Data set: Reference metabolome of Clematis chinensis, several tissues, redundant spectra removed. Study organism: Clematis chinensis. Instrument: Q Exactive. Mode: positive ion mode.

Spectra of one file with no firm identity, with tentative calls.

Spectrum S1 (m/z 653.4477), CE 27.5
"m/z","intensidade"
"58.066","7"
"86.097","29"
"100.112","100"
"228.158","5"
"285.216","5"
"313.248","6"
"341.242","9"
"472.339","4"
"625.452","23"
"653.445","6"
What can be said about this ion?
Tentatively Sporidesmolide II, CCC(C)C1N=C(O)C(C(C)C)OC(=O)C(CC(C)C)N(C)C(=O)C(C(C)C)N=C(O)C(C(C)C)OC(=O)C(CC(C)C)N=C1O or a related isomer (C34H60N4O8, [M+H]+). Likely class: Peptidomimetics.
Possible structures for C34H60N4O8 [M+H]+ (probability): 0.61 Sporidesmolide II, CCC(C)C1N=C(O)C(C(C)C)OC(=O)C(CC(C)C)N(C)C(=O)C(C(C)C)N=C(O)C(C(C)C)OC(=O)C(CC(C)C)N=C1O; 0.08 CC(C)CC1NC(=O)C(C(C)C)NC(=O)C(C(C)C)OC(=O)C(CC(C)C)N(C)C(=O)C(C(C)C)NC(=O)C(CC(C)C)OC1=O; 0.31 something else
Peak formulas, by exact mass: m/z 653.445 C34H61N4O8+ precursor; m/z 625.452 C33H61N4O7+ (CO lost); m/z 472.339 C24H46N3O6+; m/z 341.242 C18H33N2O4+; m/z 313.248 C17H33N2O3+; m/z 285.216 C15H29N2O3+; m/z 100.112 C6H14N+; m/z 86.097 C5H12N+; m/z 58.066 C3H8N+

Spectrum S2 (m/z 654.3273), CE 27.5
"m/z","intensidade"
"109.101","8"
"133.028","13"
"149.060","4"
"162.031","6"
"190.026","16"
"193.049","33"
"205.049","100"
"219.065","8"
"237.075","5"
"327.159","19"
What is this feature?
Low-mass fragments fit 109.101 C8H13+. Ranked ion formulas (unconfirmed): C36H48NO10+ (94% of fragment height). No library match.

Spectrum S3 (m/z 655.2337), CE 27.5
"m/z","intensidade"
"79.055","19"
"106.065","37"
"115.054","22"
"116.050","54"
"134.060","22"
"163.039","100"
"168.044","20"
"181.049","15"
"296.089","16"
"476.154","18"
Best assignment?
Ranked ion formulas (unconfirmed): C29H39N2O15+ (100% of fragment height). Assuming C29H39N2O15+: peaks explained: 476.154 C23H26NO10+, 181.049 C9H9O4+, 168.044 C11H6NO+, 163.039 C9H7O3+, 134.060 C8H8NO+, 116.050 C8H6N+, 115.054 C9H7+, 106.065 C7H8N+, 79.055 C6H7+. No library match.

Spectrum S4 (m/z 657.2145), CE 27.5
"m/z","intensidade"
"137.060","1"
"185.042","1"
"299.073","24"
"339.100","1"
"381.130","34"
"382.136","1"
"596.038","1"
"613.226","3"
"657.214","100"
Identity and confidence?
Ion formula probably C31H38NaO14+.
Peak formulas, by exact mass: m/z 657.214 C31H38NaO14+ precursor; m/z 613.226 C30H38NaO12+ (CO2 lost); m/z 381.130 C20H22NaO6+; m/z 299.073 C11H16NaO8+

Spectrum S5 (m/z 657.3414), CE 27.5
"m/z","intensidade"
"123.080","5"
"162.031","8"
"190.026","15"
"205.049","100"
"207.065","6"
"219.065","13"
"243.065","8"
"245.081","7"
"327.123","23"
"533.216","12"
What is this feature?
Low-mass fragments fit 123.080 C8H11O+. Ranked ion formulas (unconfirmed): C40H49O8+ (96% of fragment height); C32H53N2O10S+ (100% of fragment height). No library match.

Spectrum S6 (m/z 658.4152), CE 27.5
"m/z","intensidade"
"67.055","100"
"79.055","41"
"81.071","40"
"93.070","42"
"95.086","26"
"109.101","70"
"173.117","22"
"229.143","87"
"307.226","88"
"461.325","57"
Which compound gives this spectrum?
Likely formula C34H56O11 ([M+NH4]+, ion C34H60NO11+).
Peak formulas, by exact mass: m/z 461.325 C28H45O5+; m/z 307.226 C19H31O3+; m/z 229.143 C12H21O4+; m/z 173.117 C9H17O3+; m/z 109.101 C8H13+; m/z 95.086 C7H11+; m/z 93.070 C7H9+; m/z 81.071 C6H9+; m/z 79.055 C6H7+; m/z 67.055 C5H7+

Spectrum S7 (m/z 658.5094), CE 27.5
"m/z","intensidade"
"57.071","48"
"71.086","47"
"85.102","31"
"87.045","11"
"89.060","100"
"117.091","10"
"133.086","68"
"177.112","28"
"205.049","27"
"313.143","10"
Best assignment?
Tentatively C13-Alcohol-10-ethoxylate, CCCCCCCCCCCCCOCCOCCOCCOCCOCCOCCOCCOCCOCCOCCO or a related isomer (C33H68O11, [M+NH4]+). Likely class: Organooxygen compounds.
Possible structures for C33H68O11 [M+NH4]+ (probability): 0.38 C13-Alcohol-10-ethoxylate, CCCCCCCCCCCCCOCCOCCOCCOCCOCCOCCOCCOCCOCCOCCO; 0.04 CC(C)CCCCCCCCCCOCCOCCOCCOCCOCCOCCOCCOCCOCCOCCO; 0.58 something else
Peak formulas, by exact mass: m/z 205.049 C11H9O4+; m/z 177.112 C8H17O4+; m/z 133.086 C6H13O3+; m/z 117.091 C6H13O2+; m/z 89.060 C4H9O2+; m/z 87.045 C4H7O2+; m/z 85.102 C6H13+; m/z 71.086 C5H11+; m/z 57.071 C4H9+

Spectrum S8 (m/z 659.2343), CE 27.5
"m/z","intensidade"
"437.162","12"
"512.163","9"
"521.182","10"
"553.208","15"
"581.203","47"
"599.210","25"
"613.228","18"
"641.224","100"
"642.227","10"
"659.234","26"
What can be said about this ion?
[M+H]+ of C34H34N4O10, probably Cc1c(CCC(=O)O)c2cc3[nH]c(cc4nc(cc5nc(cc1[nH]2)C(=O)C5(C)CC(=O)O)C(=O)C4(C)CC(=O)O)c(C)c3CCC(=O)O. Likely class: Tetrapyrroles and derivatives.
Possible structures for C34H34N4O10 [M+H]+ (probability): 0.73 Cc1c(CCC(=O)O)c2cc3[nH]c(cc4nc(cc5nc(cc1[nH]2)C(=O)C5(C)CC(=O)O)C(=O)C4(C)CC(=O)O)c(C)c3CCC(=O)O; 0.27 something else
Peak formulas, by exact mass: m/z 659.234 C34H35N4O10+ precursor; m/z 641.224 C34H33N4O9+ (H2O lost); m/z 613.228 C33H33N4O8+ (CH2O2 lost); m/z 581.203 C32H29N4O7+ (C2H6O3 lost); m/z 512.163 C32H22N3O4+

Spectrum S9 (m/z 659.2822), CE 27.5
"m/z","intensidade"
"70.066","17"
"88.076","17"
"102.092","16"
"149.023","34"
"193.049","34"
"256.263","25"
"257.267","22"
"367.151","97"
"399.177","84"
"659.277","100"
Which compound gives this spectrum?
Low-mass fragments fit 102.092 C5H12NO+, 88.076 C4H10NO+, 70.066 C4H8N+. Formula: undetermined. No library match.

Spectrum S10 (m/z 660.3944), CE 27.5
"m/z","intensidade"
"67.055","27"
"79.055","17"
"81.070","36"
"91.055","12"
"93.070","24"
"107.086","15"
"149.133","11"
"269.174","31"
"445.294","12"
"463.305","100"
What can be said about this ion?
Likely formula C33H54O12 ([M+NH4]+, ion C33H58NO12+).
Peak formulas, by exact mass: m/z 463.305 C27H43O6+; m/z 269.174 C15H25O4+; m/z 149.133 C11H17+; m/z 107.086 C8H11+; m/z 93.070 C7H9+; m/z 91.055 C7H7+; m/z 81.070 C6H9+; m/z 79.055 C6H7+; m/z 67.055 C5H7+

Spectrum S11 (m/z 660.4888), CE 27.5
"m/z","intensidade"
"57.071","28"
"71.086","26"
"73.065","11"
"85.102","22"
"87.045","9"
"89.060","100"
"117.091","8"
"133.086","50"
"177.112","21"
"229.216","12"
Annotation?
Tentatively CCCCCCCCCCOCCOCCOCCOCCOCCOCCOCCOCCOCCOCCOCCO or a related isomer (C32H66O12, [M+NH4]+). Likely class: Organooxygen compounds.
Possible structures for C32H66O12 [M+NH4]+ (probability): 0.61 CCCCCCCCCCOCCOCCOCCOCCOCCOCCOCCOCCOCCOCCOCCO; 0.39 something else
Peak formulas, by exact mass: m/z 229.216 C14H29O2+; m/z 177.112 C8H17O4+; m/z 133.086 C6H13O3+; m/z 117.091 C6H13O2+; m/z 89.060 C4H9O2+; m/z 87.045 C4H7O2+; m/z 85.102 C6H13+; m/z 73.065 C4H9O+; m/z 71.086 C5H11+; m/z 57.071 C4H9+

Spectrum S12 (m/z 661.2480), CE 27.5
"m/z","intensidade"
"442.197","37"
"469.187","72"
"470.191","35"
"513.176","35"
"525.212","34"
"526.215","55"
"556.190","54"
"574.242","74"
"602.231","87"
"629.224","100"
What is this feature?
Ion formula probably C34H37N4O10+.
Peak formulas, by exact mass: m/z 629.224 C33H33N4O9+ (CH4O lost); m/z 442.197 C23H28N3O6+

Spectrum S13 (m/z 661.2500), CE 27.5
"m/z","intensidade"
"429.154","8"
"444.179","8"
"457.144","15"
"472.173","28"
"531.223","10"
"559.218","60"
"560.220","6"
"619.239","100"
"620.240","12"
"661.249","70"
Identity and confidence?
Precursor loses C2H2O to 619.239. Ranked ion formulas (unconfirmed): C34H37N4O10+ (92% of fragment height). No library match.

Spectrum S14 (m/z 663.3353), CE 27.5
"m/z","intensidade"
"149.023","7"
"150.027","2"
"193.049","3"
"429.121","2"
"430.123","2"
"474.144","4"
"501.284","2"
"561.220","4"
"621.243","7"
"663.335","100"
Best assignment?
Precursor loses C6H10O5 to 501.284. Formula: undetermined. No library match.

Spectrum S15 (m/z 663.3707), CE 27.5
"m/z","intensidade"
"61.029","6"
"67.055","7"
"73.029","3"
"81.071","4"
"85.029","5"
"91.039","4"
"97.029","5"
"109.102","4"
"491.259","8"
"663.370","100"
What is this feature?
Ion formula probably C34H56NaO11+.
Peak formulas, by exact mass: m/z 663.370 C34H56NaO11+ precursor; m/z 109.102 C8H13+; m/z 97.029 C5H5O2+; m/z 91.039 C3H7O3+; m/z 85.029 C4H5O2+; m/z 81.071 C6H9+; m/z 73.029 C3H5O2+; m/z 67.055 C5H7+; m/z 61.029 C2H5O2+
